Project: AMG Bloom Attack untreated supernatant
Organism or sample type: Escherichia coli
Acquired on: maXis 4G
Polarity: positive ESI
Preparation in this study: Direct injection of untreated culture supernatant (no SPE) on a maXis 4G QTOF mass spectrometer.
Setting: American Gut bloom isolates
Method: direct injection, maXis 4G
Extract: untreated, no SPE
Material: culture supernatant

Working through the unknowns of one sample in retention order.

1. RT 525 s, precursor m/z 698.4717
698.472:1000 [C36H70NNaO8P+ precursor] 164.010:509 655.438:310 563.505:161 120.966:159 557.458:124 535.478:80 656.437:76 561.491:70 123.121:66 81.068:57 145.995:57 95.086:50 [C7H11+] 97.102:46 [C7H13+] 117.091:44 [C6H13O2+] 657.446:42 83.089:40 695.434:38 175.138:28 325.282:27 413.193:27 154.057:26 562.488:26 138.978:24 [C2H4O5P+] 177.164:24 [C13H21+] 536.493:23 109.102:22 294.286:22 186.124:22 85.100:21 182.023:21 302.212:21 [C19H28NO2+]
Probably PE 31:1, C36H70NO8P, as [M+Na]+. A better scan would help confirm this.

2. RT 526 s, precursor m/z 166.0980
166.098:1000 [C8H12N3O+ precursor] 124.087:861 [C6H10N3+] 120.081:338 125.076:108 148.089:83 125.094:69 149.090:47 103.052:36
Ion C8H12N3O+, likely [M+H]+ of C8H11N3O; structure open. A better scan would help confirm this.
Chance of each structure for C8H11N3O [M+H]+: 0.07 N-(2,5-dimethylpyrimidin-4-yl)acetamide, CC(=O)Nc1nc(C)ncc1C (in silico); 0.03 N-(4,6-dimethylpyrimidin-2-yl)acetamide, CC(=O)Nc1nc(C)cc(C)n1; 0.90 other

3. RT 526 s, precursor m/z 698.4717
698.473:1000 [C36H70NNaO8P+ precursor] 164.009:390 [C2H8NNaO4P+] 120.966:318 655.432:215 [C34H65NaO8P+] 535.472:98 561.489:92 656.439:78 558.465:60 563.501:56 [C34H68NaO4+] 121.108:52 536.482:49 557.452:49 [C34H62NaO4+] 182.018:48 [C2H10NNaO5P+] 225.220:45 [C15H29O+] 294.287:43 413.208:39 [C19H35NaO6P+] 97.098:29 482.251:27 225.157:26 694.489:25 145.996:25 187.123:24 163.912:23 313.274:23 [C19H37O3+] 696.475:23 85.096:22 166.013:22 123.115:21 529.267:21 213.124:21 109.102:20 [C8H13+] 126.130:20 135.117:20 [C10H15+] 265.190:20 111.081:19 [C7H11O+] 115.086:19
Probably PE 31:1, C36H70NO8P, as [M+Na]+.

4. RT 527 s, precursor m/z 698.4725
698.474:1000 [C36H70NNaO8P+ precursor] 164.009:371 [C2H8NNaO4P+] 120.966:222 655.434:173 [C34H65NaO8P+] 656.446:87 561.489:84 557.455:80 [C34H62NaO4+] 535.471:73 536.478:68 563.506:52 558.438:44 145.999:39 95.085:30 [C7H11+] 97.098:30 299.261:28 111.116:27 [C8H15+] 123.119:27 87.044:27 [C4H7O2+] 149.139:25 81.067:24 523.473:24 560.490:23 695.559:23 380.751:21 562.489:21 657.437:21 182.020:21 [C2H10NNaO5P+] 564.512:20 237.223:20 85.102:19 [C6H13+] 419.232:19 165.020:19 136.125:17 339.286:17 [C19H40NaO3+] 576.467:17 133.107:17
Ion C36H70NNaO8P+, likely [M+Na]+ of C36H70NO8P; structure open.

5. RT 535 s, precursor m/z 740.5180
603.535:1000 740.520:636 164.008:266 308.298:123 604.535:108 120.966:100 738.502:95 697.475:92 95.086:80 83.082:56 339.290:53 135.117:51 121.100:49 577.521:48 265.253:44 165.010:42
By mass alone: 135.117 C10H15+, 95.086 C7H11+.

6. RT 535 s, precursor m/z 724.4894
724.486:1000 [C38H72NNaO8P+ precursor] 579.523:440 164.010:402 [C2H8NNaO4P+] 580.527:396 120.966:284 721.461:207 95.084:148 681.452:145 685.449:129 578.524:126 682.445:115 [C35H66NNaO8P+] 583.474:114 561.481:100 686.441:99 589.520:92 93.070:87 [C7H9+] 167.987:86 584.467:80 563.505:78 [C36H67O4+] 97.097:76 577.519:72 109.103:71 549.490:71 [C35H65O4+] 467.249:70 580.459:70 721.384:68 683.482:67 121.102:63 [C9H13+] 720.454:62 243.164:61 135.114:59 81.067:56 185.990:54 226.024:54 [C7H10NNaO4P+] 83.085:49 [C6H11+] 427.219:46
Ion formula probably C38H72NNaO8P+.

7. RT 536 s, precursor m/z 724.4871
724.490:1000 [C38H72NNaO8P+ precursor] 164.008:460 [C2H8NNaO4P+] 579.529:323 120.967:181 721.459:167 580.531:145 681.450:143 [C36H67NaO8P+] 578.524:90 583.487:89 81.070:68 [C6H9+] 581.521:62 685.432:58 682.443:53 [C35H66NNaO8P+] 561.491:51 [C36H65O4+] 562.496:50 167.980:48 165.014:46 589.517:46 [C36H70NaO4+] 79.053:44 [C6H7+] 124.939:44 683.466:43 720.469:43 722.461:42 311.323:38 307.114:37 686.440:37 113.098:36 138.975:36 413.203:36 577.522:34 [C37H69O4+] 149.136:31 136.144:29 427.226:29 [C22H36O6P+] 82.073:28 237.228:28 93.060:27
Ion formula probably C38H72NNaO8P+.

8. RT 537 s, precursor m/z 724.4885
724.488:1000 [C38H72NNaO8P+ precursor] 164.008:398 [C2H8NNaO4P+] 579.525:187 681.438:160 [C35H65NNaO8P+•] 120.966:146 721.454:134 580.526:127 682.449:89 549.487:76 583.478:70 685.440:66 561.497:61 683.465:55 589.521:52 581.528:49 720.445:48 121.100:41 [C9H13+] 81.068:37 167.983:37 [C4H4NNaO3P+] 550.489:36 686.449:35 578.514:34 95.085:33 [C7H11+] 577.505:33 722.468:32 721.576:32 585.485:29 [C36H66NaO4+] 182.021:27 176.994:27 [C3H7NaO5P+] 83.089:26 722.413:25 563.507:24 [C36H67O4+] 109.100:24 [C8H13+] 584.488:22 427.231:20 136.118:18
Ion formula probably C38H72NNaO8P+.

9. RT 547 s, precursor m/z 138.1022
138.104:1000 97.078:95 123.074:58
Ion formula probably C7H12N3+. A better scan would help confirm this.

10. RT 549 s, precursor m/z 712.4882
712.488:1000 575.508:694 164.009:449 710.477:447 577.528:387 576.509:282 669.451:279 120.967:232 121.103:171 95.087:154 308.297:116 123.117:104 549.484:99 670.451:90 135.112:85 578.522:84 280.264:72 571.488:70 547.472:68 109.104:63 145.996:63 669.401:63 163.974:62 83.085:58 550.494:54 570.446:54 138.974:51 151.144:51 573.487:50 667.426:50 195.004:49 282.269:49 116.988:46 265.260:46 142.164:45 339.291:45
Ion formula probably C37H72NNaO8P+. A better scan would help confirm this.

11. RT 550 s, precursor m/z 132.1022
86.097:1000 [C5H12N+] 132.105:402 87.098:104 121.970:61
Tentatively Leucine, CC(C)CC(N)C(=O)O or a related isomer (C6H13NO2, [M+H]+).
Chance of each structure for C6H13NO2 [M+H]+: 0.64 Leucine, CC(C)CC(N)C(=O)O; 0.06 Isoleucine, CCC(C)C(N)C(=O)O; 0.30 other

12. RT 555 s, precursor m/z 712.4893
712.491:1000 [C37H72NNaO8P+ precursor] 164.010:611 575.505:589 577.523:231 120.967:229 710.475:191 669.445:183 [C35H67NaO8P+] 83.084:121 121.104:111 573.492:105 576.512:99 [C33H71NO4P+] 109.104:91 280.267:79 571.468:76 [C35H64NaO4+] 163.981:71 149.135:66 549.501:56 [C32H70O4P+] 97.066:54 [C6H9O+] 93.070:53 [C7H9+] 135.119:52 95.087:48 111.117:47 [C8H15+] 339.292:43 521.456:42 670.464:41 709.445:41 710.825:39 709.478:38 152.091:35 [C5H14NO4+] 415.222:34 [C19H37NaO6P+] 671.465:34 266.245:33 [C15H33NNaO+] 433.249:33 85.094:32 413.212:32 570.447:32
Probably PE 32:1, C37H72NO8P, as [M+Na]+.

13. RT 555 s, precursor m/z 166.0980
166.098:1000 [C8H12N3O+ precursor] 124.087:995 [C6H10N3+] 120.080:255 125.074:134 121.083:61 148.098:48 149.086:46 126.075:41
Ion C8H12N3O+, likely [M+H]+ of C8H11N3O; structure open.

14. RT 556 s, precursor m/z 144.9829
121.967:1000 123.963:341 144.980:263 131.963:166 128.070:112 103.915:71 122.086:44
Likely inorganic or metal-containing ion.

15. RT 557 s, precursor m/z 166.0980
166.097:1000 [C8H12N3O+ precursor] 124.087:759 [C6H10N3+] 120.082:199 125.085:96 148.088:62 [C8H10N3+] 83.060:43 [C4H7N2+] 121.087:35
Ion C8H12N3O+, likely [M+H]+ of C8H11N3O; structure open.
Chance of each structure for C8H11N3O [M+H]+: 0.09 N-(2,5-dimethylpyrimidin-4-yl)acetamide, CC(=O)Nc1nc(C)ncc1C (in silico); 0.04 CC(=O)Nc1cnc(C)nc1C (in silico); 0.04 CC(=O)Nc1nc(C)cnc1C (in silico); 0.83 other

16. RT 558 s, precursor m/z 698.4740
561.488:1000 [C34H66NaO4+] 698.474:451 [C36H70NNaO8P+ precursor] 562.492:218 164.011:188 120.966:100 535.474:73 [C34H63O4+] 655.438:72 95.086:67 [C7H11+] 280.267:61 311.263:60 135.118:49 81.069:45 123.112:40
Probably PE 31:1, C36H70NO8P, as [M+Na]+. Another ion of the same compound would help confirm this.
